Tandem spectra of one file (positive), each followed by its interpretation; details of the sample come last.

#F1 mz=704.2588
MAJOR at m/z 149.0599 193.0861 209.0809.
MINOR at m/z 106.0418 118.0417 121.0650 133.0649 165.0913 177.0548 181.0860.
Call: Fragments with one fitting formula: 165.0913 C10H13O2+, 121.0650 C8H9O+. Energy setting: 27.5.

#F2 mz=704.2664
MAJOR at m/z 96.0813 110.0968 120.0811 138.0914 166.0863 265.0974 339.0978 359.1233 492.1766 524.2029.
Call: Neutral losses: C6H12O6 to 524.2029. Fragments with one fitting formula: 138.0914 C8H12NO+, 120.0811 C8H10N+, 110.0968 C7H12N+, 96.0813 C6H10N+. Possible markers: 120.0811 (phenylalanine immonium). Energy setting: 27.5.

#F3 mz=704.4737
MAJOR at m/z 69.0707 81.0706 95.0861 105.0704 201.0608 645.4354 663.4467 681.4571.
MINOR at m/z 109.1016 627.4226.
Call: Tentative composition C40H66NO9+. Confidence 0.83. Energy setting: 27.5.
Peak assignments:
69.0707 C5H9+
81.0706 C6H9+
95.0861 C7H11+
105.0704 C8H9+
109.1016 C8H13+
201.0608 C5H13O8+
645.4354 C38H61O8+ (loss of C2H5NO)
663.4467 C38H63O9+ (loss of C2H3N)

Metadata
Organism listed for the study: Sagittaria trifolia
MS platform: Q Exactive
Project: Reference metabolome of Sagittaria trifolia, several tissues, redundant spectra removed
